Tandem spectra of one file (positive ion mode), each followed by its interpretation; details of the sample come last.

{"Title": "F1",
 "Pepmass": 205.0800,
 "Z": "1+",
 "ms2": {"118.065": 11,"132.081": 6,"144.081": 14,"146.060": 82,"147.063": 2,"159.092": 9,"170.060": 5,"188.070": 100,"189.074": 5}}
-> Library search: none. No formula scored well. By mass alone: 159.092 C10H11N2+, 144.081 C10H10N+, 132.081 C9H10N+, 118.065 C8H8N+. tR 52 s.

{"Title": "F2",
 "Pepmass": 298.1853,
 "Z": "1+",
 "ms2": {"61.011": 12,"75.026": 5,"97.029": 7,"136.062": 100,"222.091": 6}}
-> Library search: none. No formula scored well. By mass alone: 136.062 C5H6N5+, 97.029 C5H5O2+. Possible markers: 136.062 (protonated adenine). tR 58 s.

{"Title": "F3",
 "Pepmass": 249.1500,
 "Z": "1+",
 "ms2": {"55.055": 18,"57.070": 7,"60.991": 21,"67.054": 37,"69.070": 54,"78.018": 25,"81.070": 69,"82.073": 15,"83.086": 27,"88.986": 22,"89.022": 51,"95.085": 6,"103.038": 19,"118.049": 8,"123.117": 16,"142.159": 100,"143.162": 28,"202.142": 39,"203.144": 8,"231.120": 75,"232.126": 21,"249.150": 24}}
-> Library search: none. No formula scored well. By mass alone: 123.117 C9H15+, 95.085 C7H11+, 83.086 C6H11+, 81.070 C6H9+, 69.070 C5H9+, 67.054 C5H7+, 57.070 C4H9+, 55.055 C4H7+. tR 261 s.

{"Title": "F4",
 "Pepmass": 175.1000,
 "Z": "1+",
 "ms2": {"66.034": 3,"67.965": 2,"93.044": [4, "C5H5N2+ (C4H6N2 lost)"],"107.060": [81, "C6H7N2+ (C3H4N2 lost)"],"119.071": 2,"132.081": 4,"133.076": [18, "C8H9N2+ (CH2N2 lost)"],"133.928": 4,"134.071": [27, "C7H8N3+ (C2H3N lost)"],"135.055": 7,"135.065": 2,"135.079": 3,"135.091": [4, "C8H11N2+ (CN2 lost)"],"136.099": 10,"147.091": 4,"148.086": [15, "C8H10N3+ (HCN lost)"],"151.940": 26,"152.082": 30,"158.071": [23, "C9H8N3+ (NH3 lost)"],"159.066": 2,"159.091": 2,"175.098": [100, "precursor"]}}
-> Best ion formula, uncertain: C9H11N4+. tR 705 s.

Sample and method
Organism: Homo sapiens
Mass spectrometer: Q Exactive
Run details: extract: methanol-water (4:1); sampling clock time: 5:20; time: Visit1; method: C18 positive mode Q Exactive; material: blood plasma; clinical group: sleep deprivation
Data set: ONR Primary - Human-Plasma
Keywords: GNPS, metabolomics, sleep, humans
MassIVE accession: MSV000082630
